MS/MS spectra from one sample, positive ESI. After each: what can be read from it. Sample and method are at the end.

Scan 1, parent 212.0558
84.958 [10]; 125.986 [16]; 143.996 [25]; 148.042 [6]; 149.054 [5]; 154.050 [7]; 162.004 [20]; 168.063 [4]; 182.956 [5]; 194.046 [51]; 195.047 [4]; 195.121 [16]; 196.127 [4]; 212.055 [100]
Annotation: Tentative composition C9H10NO5+. Elutes at 89 s.

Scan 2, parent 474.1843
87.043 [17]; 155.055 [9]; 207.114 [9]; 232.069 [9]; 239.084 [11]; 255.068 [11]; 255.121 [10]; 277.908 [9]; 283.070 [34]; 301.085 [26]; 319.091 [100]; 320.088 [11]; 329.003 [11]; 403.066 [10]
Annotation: By mass alone: 87.043 C4H7O2+. Elutes at 157 s.

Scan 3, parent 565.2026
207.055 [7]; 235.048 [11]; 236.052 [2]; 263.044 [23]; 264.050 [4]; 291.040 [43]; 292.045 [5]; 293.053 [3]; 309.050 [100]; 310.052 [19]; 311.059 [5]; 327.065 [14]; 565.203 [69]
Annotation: Candidate ion formulas, none certain: C26H33N2O12+ 0.52. If right, neutral C26H32N2O12, [M+H]+. Under C26H33N2O12+: assigned ions: 327.065 C9H15N2O11+, 311.059 C10H15O11+, 309.050 C16H9N2O5+, 207.055 C13H7N2O+. Elutes at 166 s.

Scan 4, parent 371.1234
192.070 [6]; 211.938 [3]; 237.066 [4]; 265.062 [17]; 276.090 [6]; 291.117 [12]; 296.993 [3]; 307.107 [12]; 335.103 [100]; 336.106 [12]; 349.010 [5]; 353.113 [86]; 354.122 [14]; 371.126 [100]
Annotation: Neutral losses: H2O to 353.113, 2 H2O to 335.103, CH2O2 + H2O to 307.107. Elutes at 171 s.

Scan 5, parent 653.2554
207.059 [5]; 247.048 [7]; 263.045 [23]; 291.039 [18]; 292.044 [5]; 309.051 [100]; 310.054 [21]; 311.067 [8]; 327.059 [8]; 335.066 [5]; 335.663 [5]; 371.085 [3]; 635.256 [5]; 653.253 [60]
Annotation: Candidate ion formulas, none certain: C30H41N2O14+ 0.22. Elutes at 178 s.

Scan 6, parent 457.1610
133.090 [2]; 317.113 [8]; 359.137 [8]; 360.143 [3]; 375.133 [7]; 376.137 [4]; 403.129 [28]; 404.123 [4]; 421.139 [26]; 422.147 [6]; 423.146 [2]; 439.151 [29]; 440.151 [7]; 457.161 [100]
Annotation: Neutral losses: H2O to 439.151, 2 H2O to 421.139, 3 H2O to 403.129. Elutes at 184 s.

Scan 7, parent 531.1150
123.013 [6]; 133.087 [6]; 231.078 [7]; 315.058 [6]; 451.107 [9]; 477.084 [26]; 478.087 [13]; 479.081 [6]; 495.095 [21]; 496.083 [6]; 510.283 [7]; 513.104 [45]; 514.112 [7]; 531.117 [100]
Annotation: Neutral losses: H2O to 513.104, 2 H2O to 495.095, 3 H2O to 477.084. Elutes at 194 s.

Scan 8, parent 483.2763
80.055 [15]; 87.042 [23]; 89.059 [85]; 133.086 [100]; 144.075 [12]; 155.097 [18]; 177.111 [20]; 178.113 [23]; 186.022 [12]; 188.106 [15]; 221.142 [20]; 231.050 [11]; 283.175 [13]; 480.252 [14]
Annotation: By mass alone: 89.059 C4H9O2+. Commonly read as 89.059 (polyethylene glycol unit), though other structures fit. Elutes at 207 s.

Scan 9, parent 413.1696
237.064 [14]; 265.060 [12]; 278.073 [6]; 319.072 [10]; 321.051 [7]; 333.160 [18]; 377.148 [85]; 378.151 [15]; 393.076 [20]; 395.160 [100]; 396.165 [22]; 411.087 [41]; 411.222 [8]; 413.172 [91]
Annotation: Neutral losses: H2O to 395.160, 2 H2O to 377.148. Elutes at 233 s.

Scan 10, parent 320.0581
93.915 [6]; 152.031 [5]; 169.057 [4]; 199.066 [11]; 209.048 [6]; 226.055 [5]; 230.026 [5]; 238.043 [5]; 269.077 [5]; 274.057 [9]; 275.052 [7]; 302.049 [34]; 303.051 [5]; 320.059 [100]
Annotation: Not annotated. Elutes at 241 s.

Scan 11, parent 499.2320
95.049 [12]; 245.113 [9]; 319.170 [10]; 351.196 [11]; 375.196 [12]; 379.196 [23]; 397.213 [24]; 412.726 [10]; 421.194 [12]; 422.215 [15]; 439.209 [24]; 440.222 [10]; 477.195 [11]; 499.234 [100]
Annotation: The ion is C28H35O8+. This scan alone may not settle the call. Elutes at 271 s.

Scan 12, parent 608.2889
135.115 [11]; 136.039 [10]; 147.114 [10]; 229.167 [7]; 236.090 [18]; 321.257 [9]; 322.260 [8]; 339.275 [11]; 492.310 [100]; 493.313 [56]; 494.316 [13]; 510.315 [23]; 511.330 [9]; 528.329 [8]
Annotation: The ion is C28H50NO9S2+. This scan alone may not settle the call. Elutes at 277 s.
Peak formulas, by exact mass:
  135.115: C10H15+
  136.039: C7H6NO2+
  236.090: C12H14NO4+
  321.257: C24H33+
  493.313: C28H45O7+
  510.315: C28H46O8+•

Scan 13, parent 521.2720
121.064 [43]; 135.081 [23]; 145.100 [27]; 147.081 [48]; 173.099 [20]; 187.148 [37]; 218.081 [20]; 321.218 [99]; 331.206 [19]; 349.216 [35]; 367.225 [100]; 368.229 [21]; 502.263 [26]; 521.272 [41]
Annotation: By mass alone: 145.100 C11H13+, 135.081 C9H11O+. Elutes at 292 s.

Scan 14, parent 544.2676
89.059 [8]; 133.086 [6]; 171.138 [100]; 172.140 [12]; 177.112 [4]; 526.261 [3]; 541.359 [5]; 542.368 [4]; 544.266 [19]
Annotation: Candidate ion formulas, none certain: C26H43NO9P+ 0.78; C33H38NO6+ 0.20. If right, neutral C26H42NO9P, [M+H]+. Under C26H43NO9P+: fragment formulas: 177.112 C8H17O4+, 171.138 C10H19O2+, 133.086 C6H13O3+, 89.059 C4H9O2+. Elutes at 298 s.

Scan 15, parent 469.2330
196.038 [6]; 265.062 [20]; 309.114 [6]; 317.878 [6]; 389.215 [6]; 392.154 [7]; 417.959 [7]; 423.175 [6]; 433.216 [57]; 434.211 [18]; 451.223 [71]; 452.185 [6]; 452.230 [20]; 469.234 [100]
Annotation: Tentative composition C26H33N2O6+. Elutes at 309 s.

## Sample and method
Sample origin: Homo sapiens
Acquired on: maXis
Study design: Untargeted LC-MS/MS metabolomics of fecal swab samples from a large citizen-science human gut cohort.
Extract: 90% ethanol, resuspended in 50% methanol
Clinical group: unhealthy (not otherwise specified)
Material: feces
Dataset: AmericanGut3K dataset
